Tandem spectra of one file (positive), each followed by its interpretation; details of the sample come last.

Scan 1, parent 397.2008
[119.086,100.00] C9H11+; [149.021,8.04]; [150.026,6.05]; [171.116,6.47] C13H15+; [195.124,4.61];
[196.127,8.07]; [263.126,16.04]; [397.199,90.58] precursor
Assignment: Ion formula probably C24H29O5+. This scan alone may not settle the call. Confidence 0.87. Observed at 0.7 min.

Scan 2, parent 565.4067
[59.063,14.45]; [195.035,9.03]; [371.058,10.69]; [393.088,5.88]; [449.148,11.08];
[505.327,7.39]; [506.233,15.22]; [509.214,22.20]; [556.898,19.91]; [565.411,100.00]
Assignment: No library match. No confident formula. Observed at 1.0 min.

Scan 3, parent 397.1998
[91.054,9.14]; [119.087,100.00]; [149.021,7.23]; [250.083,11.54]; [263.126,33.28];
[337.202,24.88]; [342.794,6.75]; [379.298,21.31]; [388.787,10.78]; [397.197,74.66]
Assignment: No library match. No confident formula. Low-mass fragments fit 91.054 C7H7+. Observed at 1.0 min.

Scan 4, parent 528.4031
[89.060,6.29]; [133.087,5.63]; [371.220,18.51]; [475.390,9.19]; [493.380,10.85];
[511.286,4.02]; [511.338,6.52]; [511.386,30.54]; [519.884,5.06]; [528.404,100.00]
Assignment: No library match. No confident formula. Low-mass fragments fit 133.087 C6H13O3+, 89.060 C4H9O2+. Commonly read as 133.087 (polyethylene glycol unit), 89.060 (polyethylene glycol unit), though other structures fit. Observed at 1.1 min.

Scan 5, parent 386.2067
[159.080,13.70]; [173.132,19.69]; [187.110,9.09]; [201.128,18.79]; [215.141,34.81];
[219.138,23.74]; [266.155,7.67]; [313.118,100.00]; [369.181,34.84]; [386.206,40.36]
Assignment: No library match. Candidate ion formulas, none certain: C21H28N3O4+ (score 0.41, explains 84%). Precursor loses NH3 to 369.181. Low-mass fragments fit 173.132 C13H17+. Observed at 1.1 min.

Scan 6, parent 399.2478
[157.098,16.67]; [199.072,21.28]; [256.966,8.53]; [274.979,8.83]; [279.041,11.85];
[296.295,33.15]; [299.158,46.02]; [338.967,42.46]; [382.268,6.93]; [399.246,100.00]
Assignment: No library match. No confident formula. Observed at 1.6 min.

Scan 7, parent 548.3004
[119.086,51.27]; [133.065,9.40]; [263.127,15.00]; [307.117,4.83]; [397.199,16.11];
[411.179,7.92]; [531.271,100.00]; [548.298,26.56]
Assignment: Ion formula probably C33H42NO6+. Observed at 2.1 min.

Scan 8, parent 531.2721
[119.086,47.24] C9H11+; [133.065,7.64] C9H9O+; [235.145,2.27]; [263.129,3.66] C15H19O4+; [307.118,2.90] C16H19O6+;
[397.198,7.61]; [411.181,6.49] C24H27O6+ (loss of C9H12); [472.287,3.10]; [531.272,100.00] precursor
Assignment: Ion formula probably C33H39O6+. This ion alone may not settle the call. Confidence 0.80. Observed at 2.3 min.

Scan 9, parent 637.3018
[337.024,6.68] C11H15O8P2+; [393.086,7.10] C15H23O8P2+; [469.116,3.91] C21H27O8P2+ (loss of C12H24); [525.180,20.80] C25H35O8P2+ (loss of C8H16); [581.242,71.04] C29H43O8P2+ (loss of C4H8);
[637.304,100.00] precursor
Assignment: Ion formula probably C33H51O8P2+. This ion alone may not settle the call. Confidence 0.76. Observed at 2.6 min.

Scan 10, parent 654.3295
[525.179,11.98] C25H35O8P2+ (loss of C8H19N); [581.242,41.55] C29H43O8P2+ (loss of C4H11N); [637.303,100.00] C33H51O8P2+ (loss of NH3); [654.330,15.26] precursor
Assignment: [M+NH4]+ of C33H50O8P2; best candidate, uncertain: CC(C)(C)c1ccc(OP2(=O)OCC3(CO2)COP(=O)(Oc2ccc(C(C)(C)C)cc2C(C)(C)C)OC3)c(C(C)(C)C)c1. Confidence 0.63. Observed at 2.8 min.
Chance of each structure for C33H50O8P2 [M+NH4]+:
CC(C)(C)c1ccc(OP2(=O)OCC3(CO2)COP(=O)(Oc2ccc(C(C)(C)C)cc2C(C)(C)C)OC3)c(C(C)(C)C)c1 (63%)
something else (37%)

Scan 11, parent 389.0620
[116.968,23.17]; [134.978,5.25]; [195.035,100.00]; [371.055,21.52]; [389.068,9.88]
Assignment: The ion at 195.035 would be the monomer if this is a proton-bound dimer. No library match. No confident formula. Precursor loses H2O to 371.055. Observed at 3.1 min.

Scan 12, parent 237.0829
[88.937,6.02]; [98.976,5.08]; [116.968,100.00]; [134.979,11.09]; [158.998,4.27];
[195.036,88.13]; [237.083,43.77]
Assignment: Probably not a sample metabolite as such: calcium adduct ion, CaC8H21O3S+. Confidence 0.93. Observed at 3.1 min.

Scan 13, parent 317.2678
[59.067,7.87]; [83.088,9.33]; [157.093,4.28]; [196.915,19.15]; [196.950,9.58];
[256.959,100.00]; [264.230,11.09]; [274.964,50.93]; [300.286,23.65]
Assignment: Ion formula probably C18H37O4+. This scan alone may not settle the call. Some main peaks are unassigned, so the spectrum may be mixed. Observed at 3.1 min.

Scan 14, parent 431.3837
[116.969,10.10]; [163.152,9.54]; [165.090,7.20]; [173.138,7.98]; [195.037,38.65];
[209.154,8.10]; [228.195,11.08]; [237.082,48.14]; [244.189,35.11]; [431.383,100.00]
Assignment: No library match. No confident formula. Observed at 3.1 min.

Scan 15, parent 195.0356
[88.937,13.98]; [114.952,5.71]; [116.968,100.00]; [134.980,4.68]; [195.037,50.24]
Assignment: Likely inorganic or metal-containing ion. Confidence 0.80. Observed at 3.2 min.

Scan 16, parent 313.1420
[91.055,100.00] C7H7+; [119.087,18.41]; [149.023,93.75] C8H5O3+ (loss of C11H16O); [205.083,33.20]; [295.280,21.73];
[296.191,14.51]
Assignment: [M+H]+ of C19H20O4; probably Benzyl butyl phthalate, CCCCOC(=O)c1ccccc1C(=O)OCc1ccccc1 or a near isomer. Likely class: Benzene and substituted derivatives. This scan alone may not settle the call. Confidence 0.80. Observed at 3.2 min.
Chance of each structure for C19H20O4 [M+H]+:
Benzyl butyl phthalate, CCCCOC(=O)c1ccccc1C(=O)OCc1ccccc1 (80%)
something else (20%)

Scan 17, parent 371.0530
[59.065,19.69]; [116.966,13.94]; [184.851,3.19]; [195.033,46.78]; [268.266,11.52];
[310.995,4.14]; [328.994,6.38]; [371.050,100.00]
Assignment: Likely metal adduct ion. This scan alone may not settle the call. Confidence 0.70. Observed at 3.2 min.

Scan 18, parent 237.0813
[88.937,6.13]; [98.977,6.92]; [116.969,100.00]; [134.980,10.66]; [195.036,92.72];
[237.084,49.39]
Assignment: Probably not a sample metabolite as such: calcium adduct ion, CaC8H21O3S+. Confidence 0.93. Observed at 3.3 min.

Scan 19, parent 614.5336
[219.172,9.75]; [245.226,15.30] C18H29+; [263.236,34.35] C18H31O+; [281.247,100.00] C18H33O2+; [299.258,44.70] C18H35O3+;
[317.270,81.35] C18H37O4+; [329.242,7.72]; [561.487,18.80] C36H65O4+ (loss of 2 H2O + NH3); [579.494,62.65]; [597.506,41.48]
Assignment: C36H72NO6+; most likely C36H68O6 as [M+NH4]+. No structure assigned. Confidence 0.89. Observed at 3.3 min.

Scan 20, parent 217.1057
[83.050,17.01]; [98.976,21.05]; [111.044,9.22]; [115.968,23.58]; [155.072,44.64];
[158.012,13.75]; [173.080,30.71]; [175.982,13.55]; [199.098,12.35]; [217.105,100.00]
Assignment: Ion formula probably C10H17O5+. The call may need more than this one scan. Observed at 3.5 min.

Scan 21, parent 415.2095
[59.063,6.63]; [119.086,27.78] C9H11+; [234.895,6.61]; [355.261,2.71]; [380.307,2.80];
[415.211,100.00] precursor
Assignment: Ion formula probably C24H31O6+. Confidence 0.54. Observed at 3.5 min.
Chance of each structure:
Schizandrin, COc1cc2c(c(OC)c1OC)-c1c(cc(OC)c(OC)c1OC)CC(C)(O)C(C)C2 as [M+H-H2O]+ (30%)
Dimethyldibenzylidene sorbitol, Cc1ccc(C2OC3COC(c4ccc(C)c(C)c4)OC3C(C(O)CO)O2)cc1C as [M+H]+ (4%)
something else (66%)

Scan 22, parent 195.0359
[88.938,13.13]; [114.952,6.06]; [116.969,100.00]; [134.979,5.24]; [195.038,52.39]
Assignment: Likely inorganic or metal-containing ion. Confidence 0.80. Observed at 3.6 min.

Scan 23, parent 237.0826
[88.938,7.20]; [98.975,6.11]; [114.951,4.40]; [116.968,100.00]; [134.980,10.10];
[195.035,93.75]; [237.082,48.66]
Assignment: Probably not a sample metabolite as such: calcium adduct ion, CaC8H21O3S+. Confidence 0.93. Observed at 3.8 min.

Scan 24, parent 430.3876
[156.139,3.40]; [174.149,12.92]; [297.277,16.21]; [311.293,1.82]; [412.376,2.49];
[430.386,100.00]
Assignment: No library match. No confident formula. Low-mass fragments fit 174.149 C9H20NO2+, 156.139 C9H18NO+. Observed at 4.4 min.

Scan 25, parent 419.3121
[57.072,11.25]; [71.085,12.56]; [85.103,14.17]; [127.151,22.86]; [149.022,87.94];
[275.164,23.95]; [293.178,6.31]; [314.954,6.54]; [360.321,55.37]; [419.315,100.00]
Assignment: Composition C26H43O4+; not identified further. This scan alone may not settle the call. Observed at 4.6 min.

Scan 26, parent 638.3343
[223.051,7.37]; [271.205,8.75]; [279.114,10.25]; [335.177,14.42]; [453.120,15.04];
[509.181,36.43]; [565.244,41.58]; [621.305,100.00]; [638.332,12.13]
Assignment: Ion formula probably C33H54NO7P2+. This ion alone may not settle the call. Observed at 4.9 min.

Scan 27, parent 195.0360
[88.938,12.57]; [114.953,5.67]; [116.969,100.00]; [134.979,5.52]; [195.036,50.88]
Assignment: Likely inorganic or metal-containing ion. Confidence 0.80. Observed at 5.3 min.

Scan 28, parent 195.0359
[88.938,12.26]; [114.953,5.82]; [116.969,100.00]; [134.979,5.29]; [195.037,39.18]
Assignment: Likely inorganic or metal-containing ion. Confidence 0.80. Observed at 8.3 min.

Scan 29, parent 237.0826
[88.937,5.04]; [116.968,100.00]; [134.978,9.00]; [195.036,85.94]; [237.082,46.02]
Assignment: Probably not a sample metabolite as such: calcium adduct ion, CaC8H21O3S+. Confidence 0.93. Observed at 8.3 min.

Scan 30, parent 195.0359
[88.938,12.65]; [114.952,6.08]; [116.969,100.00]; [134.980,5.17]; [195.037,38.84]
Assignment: Likely inorganic or metal-containing ion. Confidence 0.80. Observed at 8.8 min.

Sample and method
Organism or sample type: Homo sapiens
Material: serum
Treatment: aromatase inhibitor therapy
Method: positive mode
Clinical group: stopped therapy within 6 months due to arthralgia
Time: 3 months
Project: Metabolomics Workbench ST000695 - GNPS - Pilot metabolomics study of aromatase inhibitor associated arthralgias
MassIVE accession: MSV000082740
